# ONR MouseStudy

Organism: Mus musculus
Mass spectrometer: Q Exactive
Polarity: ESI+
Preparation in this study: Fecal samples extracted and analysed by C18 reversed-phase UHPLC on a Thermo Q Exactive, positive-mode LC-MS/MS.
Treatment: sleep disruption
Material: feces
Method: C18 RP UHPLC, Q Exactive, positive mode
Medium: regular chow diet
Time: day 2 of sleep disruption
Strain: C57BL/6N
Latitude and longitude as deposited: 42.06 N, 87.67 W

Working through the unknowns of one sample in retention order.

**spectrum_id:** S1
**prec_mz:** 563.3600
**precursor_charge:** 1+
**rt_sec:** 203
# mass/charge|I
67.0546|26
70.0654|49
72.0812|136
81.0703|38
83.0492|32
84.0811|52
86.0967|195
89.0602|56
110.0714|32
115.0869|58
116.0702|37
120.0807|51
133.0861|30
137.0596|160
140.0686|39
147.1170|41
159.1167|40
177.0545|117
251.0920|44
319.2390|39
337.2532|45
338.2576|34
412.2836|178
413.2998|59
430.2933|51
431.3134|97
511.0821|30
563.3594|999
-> Low-mass fragments fit 159.1167 C12H15+, 147.1170 C11H15+, 120.0807 C8H10N+, 116.0702 C5H10NO2+, 115.0869 C5H11N2O+, 89.0602 C4H9O2+, 86.0967 C5H12N+, 84.0811 C5H10N+, 81.0703 C6H9+, 72.0812 C4H10N+, 70.0654 C4H8N+, 67.0546 C5H7+. Commonly read as 120.0807 (phenylalanine immonium), 89.0602 (polyethylene glycol unit), 86.0967 (leucine or isoleucine immonium), though other structures fit.

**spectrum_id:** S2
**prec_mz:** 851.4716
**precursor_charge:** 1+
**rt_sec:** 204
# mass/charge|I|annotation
70.0655|785|C4H8N+
70.1033|47|
72.0809|205|C4H10N+
86.0966|597|C5H12N+
110.0711|56|C5H8N3+
120.0808|633|C8H10N+
141.1024|366|C7H13N2O+
167.0698|63|C9H11O3+
169.0972|999|C8H13N2O2+
174.8044|49|
177.0541|63|C10H9O3+
245.1868|193|C12H25N2O3+
274.1186|275|C14H16N3O3+
282.1805|286|C14H24N3O3+
413.2756|344|
439.1855|71|
849.0117|84|
-> C43H63N8O10+; most likely C43H62N8O10 as [M+H]+. No structure assigned.
Possible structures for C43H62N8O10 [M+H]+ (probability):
  CC(C)CC(NC(=O)C(CC(C)C)NC(=O)C(C)NC(=O)C1CCCN1C(=O)C(Cc1ccccc1)NC(=O)CNC(=O)C(CO)NC(=O)C(N)Cc1ccccc1)C(=O)O (in silico) (0.10)
  something else (0.90)

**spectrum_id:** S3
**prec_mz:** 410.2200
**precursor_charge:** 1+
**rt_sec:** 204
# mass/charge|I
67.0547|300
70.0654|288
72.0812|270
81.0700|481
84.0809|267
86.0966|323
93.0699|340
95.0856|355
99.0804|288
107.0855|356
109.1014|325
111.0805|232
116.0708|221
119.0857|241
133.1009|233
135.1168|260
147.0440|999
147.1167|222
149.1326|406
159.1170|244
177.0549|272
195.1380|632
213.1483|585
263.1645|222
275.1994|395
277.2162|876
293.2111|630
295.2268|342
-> Low-mass fragments fit 159.1170 C12H15+, 149.1326 C11H17+, 147.1167 C11H15+, 135.1168 C10H15+, 133.1009 C10H13+, 119.0857 C9H11+, 116.0708 C5H10NO2+, 109.1014 C8H13+, 107.0855 C8H11+, 95.0856 C7H11+, 93.0699 C7H9+, 86.0966 C5H12N+, 84.0809 C5H10N+, 81.0700 C6H9+, 72.0812 C4H10N+, 70.0654 C4H8N+, 67.0547 C5H7+. Commonly read as 86.0966 (leucine or isoleucine immonium), 84.0809 (lysine or pipecolate immonium), 70.0654 (proline immonium), though other structures fit. Ranked ion formulas (unconfirmed): C21H32NO7+ (score 0.14, explains 100%).

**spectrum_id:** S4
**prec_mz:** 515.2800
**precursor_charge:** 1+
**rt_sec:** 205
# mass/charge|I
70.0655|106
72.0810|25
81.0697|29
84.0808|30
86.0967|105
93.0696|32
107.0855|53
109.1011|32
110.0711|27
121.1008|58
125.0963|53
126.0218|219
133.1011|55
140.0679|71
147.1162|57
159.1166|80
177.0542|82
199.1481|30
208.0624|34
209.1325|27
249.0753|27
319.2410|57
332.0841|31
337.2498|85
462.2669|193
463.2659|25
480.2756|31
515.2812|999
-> Low-mass fragments fit 159.1166 C12H15+, 133.1011 C10H13+, 121.1008 C9H13+, 109.1011 C8H13+, 107.0855 C8H11+, 93.0696 C7H9+, 86.0967 C5H12N+, 84.0808 C5H10N+, 81.0697 C6H9+, 72.0810 C4H10N+, 70.0655 C4H8N+. Commonly read as 86.0967 (leucine or isoleucine immonium), 70.0655 (proline immonium), though other structures fit.

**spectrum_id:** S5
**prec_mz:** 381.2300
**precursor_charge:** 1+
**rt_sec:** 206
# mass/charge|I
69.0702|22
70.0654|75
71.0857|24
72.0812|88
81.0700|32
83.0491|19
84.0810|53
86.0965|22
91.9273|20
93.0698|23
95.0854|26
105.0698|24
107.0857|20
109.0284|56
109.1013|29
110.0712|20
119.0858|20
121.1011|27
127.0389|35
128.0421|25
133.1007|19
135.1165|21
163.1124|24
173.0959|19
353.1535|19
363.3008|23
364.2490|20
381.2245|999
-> Low-mass fragments fit 163.1124 C11H15O+, 135.1165 C10H15+, 133.1007 C10H13+, 121.1011 C9H13+, 119.0858 C9H11+, 109.1013 C8H13+, 107.0857 C8H11+, 105.0698 C8H9+, 95.0854 C7H11+, 93.0698 C7H9+, 86.0965 C5H12N+, 84.0810 C5H10N+, 81.0700 C6H9+, 72.0812 C4H10N+, 71.0857 C5H11+, 70.0654 C4H8N+, 69.0702 C5H9+. Commonly read as 86.0965 (leucine or isoleucine immonium), 84.0810 (lysine or pipecolate immonium), 70.0654 (proline immonium), though other structures fit.

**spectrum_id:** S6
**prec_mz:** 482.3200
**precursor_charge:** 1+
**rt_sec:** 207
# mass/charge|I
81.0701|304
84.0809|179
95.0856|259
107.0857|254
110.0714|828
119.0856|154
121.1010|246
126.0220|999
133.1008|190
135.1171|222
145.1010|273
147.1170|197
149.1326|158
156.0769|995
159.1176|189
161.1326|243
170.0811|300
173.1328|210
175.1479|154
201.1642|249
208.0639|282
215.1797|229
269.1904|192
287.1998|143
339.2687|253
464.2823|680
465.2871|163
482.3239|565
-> Low-mass fragments fit 173.1328 C13H17+, 161.1326 C12H17+, 159.1176 C12H15+, 149.1326 C11H17+, 147.1170 C11H15+, 145.1010 C11H13+, 135.1171 C10H15+, 133.1008 C10H13+, 121.1010 C9H13+, 119.0856 C9H11+, 107.0857 C8H11+, 95.0856 C7H11+, 84.0809 C5H10N+, 81.0701 C6H9+. Commonly read as 84.0809 (lysine or pipecolate immonium), though other structures fit.

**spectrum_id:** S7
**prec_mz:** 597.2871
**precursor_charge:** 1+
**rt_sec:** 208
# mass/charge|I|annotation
81.0699|32|
86.0965|36|
95.0858|35|
107.0856|42|C8H11+
109.0283|37|
121.1010|42|C9H13+
126.0219|370|C2H8NO3S+
133.1010|38|
135.1168|51|C10H15+
147.1170|47|C11H15+
149.1324|59|C11H17+
159.1168|32|
161.1324|80|C12H17+
175.1481|69|C13H19+
177.1271|36|
189.1635|48|C14H21+
201.1638|143|C15H21+
208.0637|110|C7H14NO4S+
215.1798|117|C16H23+
288.1267|36|
321.2580|64|
337.2517|46|
339.2685|137|C24H35O+
340.2707|32|
462.2650|75|
464.2827|999|C22H42NO9+
465.2858|317|
482.2924|78|
-> [M+NH4]+ of C26H45NO9S2; probably Taurochenodeoxycholic acid 3-sulfate, CC(CCC(=O)NCCS(=O)(=O)O)C1CCC2C3C(O)CC4CC(OS(=O)(=O)O)CCC4(C)C3CCC12C or a near isomer.
Possible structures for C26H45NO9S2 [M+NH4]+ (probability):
  Taurochenodeoxycholic acid 3-sulfate, CC(CCC(=O)NCCS(=O)(=O)O)C1CCC2C3C(O)CC4CC(OS(=O)(=O)O)CCC4(C)C3CCC12C (0.38)
  Taurochenodeoxycholic acid 7-sulfate, CC(CCC(=O)NCCS(=O)(=O)O)C1CCC2C3C(OS(=O)(=O)O)CC4CC(O)CCC4(C)C3CCC12C (0.12)
  taurodeoxycholic acid 3-sulfate, CC(CCC(=O)NCCS(=O)(=O)O)C1CCC2C3CCC4CC(OS(=O)(=O)O)CCC4(C)C3CC(O)C12C (0.09)
  something else (0.41)

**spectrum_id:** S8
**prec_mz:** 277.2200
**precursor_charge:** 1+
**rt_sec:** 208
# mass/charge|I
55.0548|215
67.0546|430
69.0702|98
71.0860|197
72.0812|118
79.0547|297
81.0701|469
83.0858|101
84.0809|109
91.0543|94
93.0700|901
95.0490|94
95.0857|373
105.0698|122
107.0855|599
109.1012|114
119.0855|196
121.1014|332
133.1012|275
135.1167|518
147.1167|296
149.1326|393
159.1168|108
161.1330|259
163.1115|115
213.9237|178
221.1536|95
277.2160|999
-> Low-mass fragments fit 72.0812 C4H10N+, 71.0860 C5H11+, 69.0702 C5H9+, 67.0546 C5H7+, 55.0548 C4H7+.
